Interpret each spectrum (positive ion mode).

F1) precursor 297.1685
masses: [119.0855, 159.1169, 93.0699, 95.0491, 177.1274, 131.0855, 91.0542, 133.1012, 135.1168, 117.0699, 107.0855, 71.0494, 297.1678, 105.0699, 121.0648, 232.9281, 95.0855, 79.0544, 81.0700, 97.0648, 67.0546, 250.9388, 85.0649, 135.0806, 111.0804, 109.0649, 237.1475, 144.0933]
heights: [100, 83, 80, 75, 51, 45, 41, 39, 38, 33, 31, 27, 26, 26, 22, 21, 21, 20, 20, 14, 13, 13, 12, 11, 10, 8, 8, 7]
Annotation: Ion formula probably C16H25O5+. This spectrum alone may not be enough to confirm it. Eluted at 285 s.
Annotated peaks: 67.0546 C5H7+; 71.0494 C4H7O+; 79.0544 C6H7+; 81.0700 C6H9+; 85.0649 C5H9O+; 91.0542 C7H7+; 93.0699 C7H9+; 95.0491 C6H7O+; 95.0855 C7H11+; 97.0648 C6H9O+; 105.0699 C8H9+ loss of C8H16O5; 107.0855 C8H11+ loss of C8H14O5; 109.0649 C7H9O+ loss of C9H16O4; 111.0804 C7H11O+ loss of C9H14O4; 117.0699 C9H9+ loss of C7H16O5; 119.0855 C9H11+ loss of C7H14O5; 121.0648 C8H9O+ loss of C8H16O4; 131.0855 C10H11+ loss of C6H14O5; 135.0806 C9H11O+ loss of C7H14O4; 135.1168 C10H15+ loss of C6H10O5; 159.1169 C12H15+ loss of C4H10O5; 177.1274 C12H17O+ loss of C4H8O4; 237.1475 C14H21O3+ loss of C2H4O2; 297.1678 precursor

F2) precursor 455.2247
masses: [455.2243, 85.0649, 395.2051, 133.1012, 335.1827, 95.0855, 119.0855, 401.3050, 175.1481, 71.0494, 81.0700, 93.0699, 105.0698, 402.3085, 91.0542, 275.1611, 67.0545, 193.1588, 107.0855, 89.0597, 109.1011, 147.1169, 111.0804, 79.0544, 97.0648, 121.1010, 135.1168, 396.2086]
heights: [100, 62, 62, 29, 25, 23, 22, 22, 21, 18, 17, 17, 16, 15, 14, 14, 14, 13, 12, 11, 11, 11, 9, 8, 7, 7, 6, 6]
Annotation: Ion C21H36NaO9+, likely [M+Na]+ of C21H36O9; structure open. Eluted at 286 s.
Annotated peaks: 67.0545 C5H7+; 71.0494 C4H7O+; 79.0544 C6H7+; 81.0700 C6H9+; 85.0649 C5H9O+; 89.0597 C4H9O2+; 91.0542 C7H7+; 93.0699 C7H9+; 95.0855 C7H11+; 97.0648 C6H9O+; 105.0698 C8H9+; 107.0855 C8H11+; 109.1011 C8H13+; 111.0804 C7H11O+; 119.0855 C9H11+; 121.1010 C9H13+; 135.1168 C10H15+; 147.1169 C11H15+; 175.1481 C13H19+; 193.1588 C13H21O+; 275.1611 C15H24NaO3+ loss of C6H12O6; 335.1827 C17H28NaO5+ loss of C4H8O4; 395.2051 C19H32NaO7+ loss of C2H4O2; 455.2243 precursor

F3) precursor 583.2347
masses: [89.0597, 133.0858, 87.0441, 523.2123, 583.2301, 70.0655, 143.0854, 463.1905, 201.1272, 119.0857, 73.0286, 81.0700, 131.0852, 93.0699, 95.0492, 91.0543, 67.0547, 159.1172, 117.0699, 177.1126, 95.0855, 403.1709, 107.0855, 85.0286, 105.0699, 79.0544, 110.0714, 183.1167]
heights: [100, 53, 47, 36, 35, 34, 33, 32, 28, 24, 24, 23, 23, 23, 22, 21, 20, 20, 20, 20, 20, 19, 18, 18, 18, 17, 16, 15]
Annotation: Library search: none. Tentative formulas, best first: C23H39N2O15+ (score 0.50, explains 100%). Precursor loses C2H4O2 to 523.2123, C6H12O6 to 403.1709. By mass alone: 159.1172 C12H15+, 143.0854 C11H11+, 131.0852 C10H11+, 119.0857 C9H11+, 117.0699 C9H9+, 107.0855 C8H11+, 105.0699 C8H9+, 95.0855 C7H11+, 95.0492 C6H7O+, 93.0699 C7H9+, 91.0543 C7H7+, 89.0597 C4H9O2+, 87.0441 C4H7O2+, 85.0286 C4H5O2+, 81.0700 C6H9+, 79.0544 C6H7+, 73.0286 C3H5O2+, 70.0655 C4H8N+, 67.0547 C5H7+. Eluted at 288 s.

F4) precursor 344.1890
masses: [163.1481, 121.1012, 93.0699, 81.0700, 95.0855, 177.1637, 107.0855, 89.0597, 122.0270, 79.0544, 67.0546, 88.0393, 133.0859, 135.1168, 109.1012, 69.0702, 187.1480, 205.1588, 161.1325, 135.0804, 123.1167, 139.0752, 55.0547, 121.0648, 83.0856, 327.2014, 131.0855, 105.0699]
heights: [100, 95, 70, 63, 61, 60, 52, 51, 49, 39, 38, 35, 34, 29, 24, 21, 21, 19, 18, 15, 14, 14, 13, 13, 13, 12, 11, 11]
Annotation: Ion C17H30NO4S+, likely [M+H]+ of C17H29NO4S; structure open. Eluted at 286 s.
Annotated peaks: 55.0547 C4H7+; 67.0546 C5H7+; 69.0702 C5H9+; 79.0544 C6H7+; 81.0700 C6H9+; 83.0856 C6H11+; 88.0393 C3H6NO2+; 93.0699 C7H9+; 95.0855 C7H11+; 105.0699 C8H9+; 107.0855 C8H11+; 109.1012 C8H13+; 121.0648 C8H9O+; 121.1012 C9H13+; 122.0270 C3H8NO2S+; 123.1167 C9H15+; 131.0855 C10H11+; 135.0804 C9H11O+; 135.1168 C10H15+; 139.0752 C8H11O2+; 161.1325 C12H17+ loss of C5H13NO4S; 163.1481 C12H19+ loss of C5H11NO4S; 177.1637 C13H21+ loss of C4H9NO4S; 187.1480 C14H19+ loss of C3H11NO4S; 205.1588 C14H21O+ loss of C3H9NO3S

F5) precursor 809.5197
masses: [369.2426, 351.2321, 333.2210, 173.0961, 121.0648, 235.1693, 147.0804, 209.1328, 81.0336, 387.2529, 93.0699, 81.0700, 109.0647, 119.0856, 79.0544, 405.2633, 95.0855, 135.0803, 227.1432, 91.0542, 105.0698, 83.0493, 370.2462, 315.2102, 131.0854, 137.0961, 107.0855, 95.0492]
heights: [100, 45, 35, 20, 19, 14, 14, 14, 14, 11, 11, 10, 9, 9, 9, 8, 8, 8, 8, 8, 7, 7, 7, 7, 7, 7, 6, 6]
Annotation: Ion formula probably C48H73O10+. Eluted at 285 s.
Annotated peaks: 79.0544 C6H7+; 81.0336 C5H5O+; 81.0700 C6H9+; 83.0493 C5H7O+; 91.0542 C7H7+; 93.0699 C7H9+; 95.0492 C6H7O+; 95.0855 C7H11+; 105.0698 C8H9+; 107.0855 C8H11+; 109.0647 C7H9O+; 119.0856 C9H11+; 121.0648 C8H9O+; 131.0854 C10H11+; 135.0803 C9H11O+; 137.0961 C9H13O+; 147.0804 C10H11O+; 173.0961 C12H13O+; 209.1328 C16H17+; 227.1432 C16H19O+; 235.1693 C15H23O2+; 315.2102 C24H27+; 333.2210 C24H29O+; 351.2321 C24H31O2+; 369.2426 C24H33O3+; 387.2529 C24H35O4+; 405.2633 C24H37O5+

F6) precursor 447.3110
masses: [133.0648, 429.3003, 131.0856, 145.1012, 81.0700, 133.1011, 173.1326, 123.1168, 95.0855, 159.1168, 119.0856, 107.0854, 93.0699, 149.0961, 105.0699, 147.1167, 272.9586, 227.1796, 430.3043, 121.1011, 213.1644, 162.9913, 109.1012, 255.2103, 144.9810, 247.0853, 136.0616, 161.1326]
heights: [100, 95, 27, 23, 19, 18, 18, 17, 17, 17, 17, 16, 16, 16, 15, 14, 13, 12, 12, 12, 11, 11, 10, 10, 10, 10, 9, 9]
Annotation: Ion formula probably C27H43O5+. Eluted at 289 s.
Annotated peaks: 81.0700 C6H9+; 93.0699 C7H9+; 95.0855 C7H11+; 105.0699 C8H9+; 107.0854 C8H11+; 109.1012 C8H13+; 119.0856 C9H11+; 121.1011 C9H13+; 123.1168 C9H15+; 131.0856 C10H11+; 133.0648 C9H9O+; 145.1012 C11H13+; 147.1167 C11H15+; 149.0961 C10H13O+; 159.1168 C12H15+; 161.1326 C12H17+; 173.1326 C13H17+; 213.1644 C16H21+; 227.1796 C17H23+; 255.2103 C19H27+ loss of C8H16O5; 429.3003 C27H41O4+ loss of H2O

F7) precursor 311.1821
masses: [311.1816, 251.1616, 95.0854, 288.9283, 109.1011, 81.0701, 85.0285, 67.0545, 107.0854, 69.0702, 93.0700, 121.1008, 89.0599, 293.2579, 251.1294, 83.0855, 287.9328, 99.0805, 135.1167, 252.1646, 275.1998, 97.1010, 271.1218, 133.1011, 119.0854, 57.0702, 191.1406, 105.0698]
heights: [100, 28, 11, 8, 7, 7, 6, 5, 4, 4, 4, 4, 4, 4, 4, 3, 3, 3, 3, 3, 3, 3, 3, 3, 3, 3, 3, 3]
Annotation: Ion C15H28NaO5+, likely [M+Na]+ of C15H28O5; structure open. Eluted at 287 s.
Annotated peaks: 57.0702 C4H9+; 67.0545 C5H7+; 69.0702 C5H9+; 81.0701 C6H9+; 83.0855 C6H11+; 85.0285 C4H5O2+; 89.0599 C4H9O2+; 93.0700 C7H9+; 95.0854 C7H11+; 97.1010 C7H13+; 99.0805 C6H11O+; 105.0698 C8H9+; 107.0854 C8H11+; 109.1011 C8H13+; 119.0854 C9H11+ loss of C6H17NaO5; 121.1008 C9H13+ loss of C6H15NaO5; 135.1167 C10H15+ loss of C5H13NaO5; 191.1406 C11H20NaO+ loss of C4H8O4; 251.1616 C13H24NaO3+ loss of C2H4O2; 311.1816 precursor

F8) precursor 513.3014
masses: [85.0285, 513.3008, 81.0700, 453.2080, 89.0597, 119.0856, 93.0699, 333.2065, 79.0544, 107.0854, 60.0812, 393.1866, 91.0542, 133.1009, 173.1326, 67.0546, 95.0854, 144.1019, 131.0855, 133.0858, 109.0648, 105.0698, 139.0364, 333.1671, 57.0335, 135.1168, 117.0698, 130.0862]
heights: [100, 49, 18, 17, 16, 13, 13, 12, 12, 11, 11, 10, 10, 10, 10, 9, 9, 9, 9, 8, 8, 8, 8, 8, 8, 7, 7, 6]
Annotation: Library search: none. Tentative formulas, best first: C22H45N2O11+ (score 0.60, explains 90%). Under C22H45N2O11+: fragment formulas: 333.2065 C20H29O4+, 173.1326 C13H17+, 144.1019 C7H14NO2+, 135.1168 C10H15+, 131.0855 C10H11+, 130.0862 C6H12NO2+, 119.0856 C9H11+, 117.0698 C9H9+, 109.0648 C7H9O+, 107.0854 C8H11+, 105.0698 C8H9+, 95.0854 C7H11+, 93.0699 C7H9+, 91.0542 C7H7+, 89.0597 C4H9O2+, 85.0285 C4H5O2+, 81.0700 C6H9+, 79.0544 C6H7+, 67.0546 C5H7+, 60.0812 C3H10N+, 57.0335 C3H5O+. Eluted at 286 s.

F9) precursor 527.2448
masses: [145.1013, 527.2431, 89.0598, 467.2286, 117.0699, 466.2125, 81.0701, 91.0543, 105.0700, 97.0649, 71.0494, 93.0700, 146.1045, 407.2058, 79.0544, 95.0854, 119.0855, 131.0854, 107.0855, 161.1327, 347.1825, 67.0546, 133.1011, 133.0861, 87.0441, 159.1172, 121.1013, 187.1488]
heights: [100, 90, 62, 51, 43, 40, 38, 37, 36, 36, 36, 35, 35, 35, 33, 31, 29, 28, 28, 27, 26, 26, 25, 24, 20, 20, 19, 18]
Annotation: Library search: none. No formula scored well. Precursor loses C6H12O6 to 347.1825. By mass alone: 161.1327 C12H17+, 159.1172 C12H15+, 145.1013 C11H13+, 131.0854 C10H11+, 121.1013 C9H13+, 119.0855 C9H11+, 117.0699 C9H9+, 107.0855 C8H11+, 105.0700 C8H9+, 97.0649 C6H9O+, 95.0854 C7H11+, 93.0700 C7H9+, 91.0543 C7H7+, 89.0598 C4H9O2+, 87.0441 C4H7O2+, 81.0701 C6H9+, 79.0544 C6H7+, 71.0494 C4H7O+, 67.0546 C5H7+. Eluted at 289 s.

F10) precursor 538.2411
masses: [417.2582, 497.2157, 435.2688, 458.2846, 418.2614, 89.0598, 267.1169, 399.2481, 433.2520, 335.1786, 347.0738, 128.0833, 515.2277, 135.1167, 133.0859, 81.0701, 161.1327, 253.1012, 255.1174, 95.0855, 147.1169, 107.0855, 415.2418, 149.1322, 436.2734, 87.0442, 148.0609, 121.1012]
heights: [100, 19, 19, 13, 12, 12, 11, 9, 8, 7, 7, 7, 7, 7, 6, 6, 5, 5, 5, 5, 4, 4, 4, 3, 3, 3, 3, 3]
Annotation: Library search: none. No formula scored well. Precursor loses SO3 to 458.2846. By mass alone: 161.1327 C12H17+, 135.1167 C10H15+, 89.0598 C4H9O2+, 81.0701 C6H9+. Eluted at 280 s.

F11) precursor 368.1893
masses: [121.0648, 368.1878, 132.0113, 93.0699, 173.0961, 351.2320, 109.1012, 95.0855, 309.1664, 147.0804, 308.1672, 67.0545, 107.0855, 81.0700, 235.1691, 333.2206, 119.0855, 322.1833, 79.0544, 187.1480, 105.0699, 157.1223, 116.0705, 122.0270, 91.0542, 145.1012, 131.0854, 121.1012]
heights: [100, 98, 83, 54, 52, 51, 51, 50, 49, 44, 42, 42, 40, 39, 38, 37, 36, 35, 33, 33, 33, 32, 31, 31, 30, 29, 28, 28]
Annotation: Ion C19H30NO4S+, likely [M+H]+ of C19H29NO4S; structure open. Eluted at 283 s.
Annotated peaks: 67.0545 C5H7+; 79.0544 C6H7+; 81.0700 C6H9+; 91.0542 C7H7+; 93.0699 C7H9+; 95.0855 C7H11+; 105.0699 C8H9+; 107.0855 C8H11+; 109.1012 C8H13+; 116.0705 C5H10NO2+; 119.0855 C9H11+; 121.0648 C8H9O+; 121.1012 C9H13+; 122.0270 C3H8NO2S+; 131.0854 C10H11+; 132.0113 C4H6NO2S+; 145.1012 C11H13+; 147.0804 C10H11O+; 157.1223 C9H17O2+; 173.0961 C12H13O+ loss of C7H17NO3S; 187.1480 C14H19+ loss of C5H11NO4S; 235.1691 C15H23O2+ loss of C4H7NO2S; 308.1672 C17H26NO2S+ loss of C2H4O2; 322.1833 C18H28NO2S+ loss of CH2O2; 368.1878 precursor

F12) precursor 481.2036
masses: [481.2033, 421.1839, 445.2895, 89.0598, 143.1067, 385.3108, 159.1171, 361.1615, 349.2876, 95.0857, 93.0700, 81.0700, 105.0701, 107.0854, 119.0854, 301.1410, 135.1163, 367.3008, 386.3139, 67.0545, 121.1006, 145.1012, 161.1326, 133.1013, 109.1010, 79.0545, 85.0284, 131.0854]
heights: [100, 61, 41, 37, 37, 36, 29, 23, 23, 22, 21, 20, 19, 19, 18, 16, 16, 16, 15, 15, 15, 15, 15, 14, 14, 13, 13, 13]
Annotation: Ion C22H34NaO10+, likely [M+Na]+ of C22H34O10; structure open. Eluted at 289 s.
Annotated peaks: 67.0545 C5H7+; 79.0545 C6H7+; 81.0700 C6H9+; 85.0284 C4H5O2+; 89.0598 C4H9O2+; 93.0700 C7H9+; 95.0857 C7H11+; 105.0701 C8H9+; 107.0854 C8H11+; 109.1010 C8H13+; 119.0854 C9H11+; 121.1006 C9H13+; 131.0854 C10H11+; 135.1163 C10H15+; 143.1067 C8H15O2+; 145.1012 C11H13+; 159.1171 C12H15+; 161.1326 C12H17+; 301.1410 C16H22NaO4+ loss of C6H12O6; 361.1615 C18H26NaO6+ loss of C4H8O4; 421.1839 C20H30NaO8+ loss of C2H4O2; 481.2033 precursor

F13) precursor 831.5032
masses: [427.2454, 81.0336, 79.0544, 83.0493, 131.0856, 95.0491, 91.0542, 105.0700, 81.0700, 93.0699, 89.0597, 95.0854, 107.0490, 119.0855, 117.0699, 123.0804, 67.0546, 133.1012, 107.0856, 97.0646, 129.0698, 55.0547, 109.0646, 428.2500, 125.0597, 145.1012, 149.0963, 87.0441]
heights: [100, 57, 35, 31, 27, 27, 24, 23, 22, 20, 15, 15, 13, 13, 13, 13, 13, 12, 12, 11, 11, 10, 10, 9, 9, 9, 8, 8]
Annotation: Ion formula probably C48H72NaO10+. This ion alone may not settle the call. Eluted at 285 s.
Annotated peaks: 55.0547 C4H7+; 67.0546 C5H7+; 79.0544 C6H7+; 81.0336 C5H5O+; 81.0700 C6H9+; 83.0493 C5H7O+; 87.0441 C4H7O2+; 91.0542 C7H7+; 93.0699 C7H9+; 95.0491 C6H7O+; 95.0854 C7H11+; 97.0646 C6H9O+; 105.0700 C8H9+; 107.0490 C7H7O+; 107.0856 C8H11+; 109.0646 C7H9O+; 117.0699 C9H9+; 119.0855 C9H11+; 123.0804 C8H11O+; 125.0597 C7H9O2+; 129.0698 C10H9+; 131.0856 C10H11+; 145.1012 C11H13+; 149.0963 C10H13O+; 427.2454 C24H36NaO5+

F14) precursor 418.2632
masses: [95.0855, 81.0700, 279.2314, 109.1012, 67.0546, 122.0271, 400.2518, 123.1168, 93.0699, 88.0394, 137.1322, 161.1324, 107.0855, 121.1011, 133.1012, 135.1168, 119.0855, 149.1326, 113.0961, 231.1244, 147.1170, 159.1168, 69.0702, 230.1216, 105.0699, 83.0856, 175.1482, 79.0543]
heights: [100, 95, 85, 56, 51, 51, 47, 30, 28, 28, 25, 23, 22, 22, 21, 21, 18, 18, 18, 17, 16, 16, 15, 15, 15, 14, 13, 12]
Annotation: Ion C21H40NO5S+, likely [M+H]+ of C21H39NO5S; structure open. Eluted at 286 s.
Structure candidates for C21H39NO5S [M+H]+, most likely first: 12% CCCCCC(O)C(CC=CCCCCCCCC(=O)O)SCC(N)C(=O)O (in silico); 88% none of these
Annotated peaks: 67.0546 C5H7+; 69.0702 C5H9+; 79.0543 C6H7+; 81.0700 C6H9+; 83.0856 C6H11+; 88.0394 C3H6NO2+; 93.0699 C7H9+; 95.0855 C7H11+; 105.0699 C8H9+; 107.0855 C8H11+; 109.1012 C8H13+; 113.0961 C7H13O+; 119.0855 C9H11+; 121.1011 C9H13+; 122.0271 C3H8NO2S+; 123.1168 C9H15+; 135.1168 C10H15+; 137.1322 C10H17+; 147.1170 C11H15+; 149.1326 C11H17+; 159.1168 C12H15+; 161.1324 C12H17+; 175.1482 C13H19+; 230.1216 C11H20NO2S+ loss of C10H20O3; 279.2314 C18H31O2+ loss of C3H9NO3S; 400.2518 C21H38NO4S+ loss of H2O

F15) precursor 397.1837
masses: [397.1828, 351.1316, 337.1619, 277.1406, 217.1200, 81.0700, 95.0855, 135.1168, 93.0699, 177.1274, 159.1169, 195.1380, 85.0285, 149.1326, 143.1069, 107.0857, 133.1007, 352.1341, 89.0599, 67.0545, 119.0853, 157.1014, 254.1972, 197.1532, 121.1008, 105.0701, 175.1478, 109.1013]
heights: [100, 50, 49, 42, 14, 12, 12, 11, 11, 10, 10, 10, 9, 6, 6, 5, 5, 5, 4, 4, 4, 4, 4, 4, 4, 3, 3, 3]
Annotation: Ion C18H30NaO8+, likely [M+Na]+ of C18H30O8; structure open. Likely class: Carboxylic acids and derivatives. Eluted at 281 s.
Annotated peaks: 67.0545 C5H7+; 81.0700 C6H9+; 85.0285 C4H5O2+; 89.0599 C4H9O2+; 93.0699 C7H9+; 95.0855 C7H11+; 105.0701 C8H9+; 107.0857 C8H11+; 109.1013 C8H13+; 119.0853 C9H11+; 121.1008 C9H13+; 135.1168 C10H15+; 143.1069 C8H15O2+; 149.1326 C11H17+; 157.1014 C12H13+; 159.1169 C12H15+; 175.1478 C13H19+; 177.1274 C12H17O+; 195.1380 C12H19O2+; 197.1532 C12H21O2+; 217.1200 C12H18NaO2+ loss of C6H12O6; 277.1406 C14H22NaO4+ loss of C4H8O4; 337.1619 C16H26NaO6+ loss of C2H4O2; 397.1828 precursor

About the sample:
Sample origin: Homo sapiens
Mass spectrometer: Q Exactive
Study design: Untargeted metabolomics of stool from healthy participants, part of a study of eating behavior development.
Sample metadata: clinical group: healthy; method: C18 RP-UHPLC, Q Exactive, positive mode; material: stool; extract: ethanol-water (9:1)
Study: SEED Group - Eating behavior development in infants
Tags: Metabolomics
Accession: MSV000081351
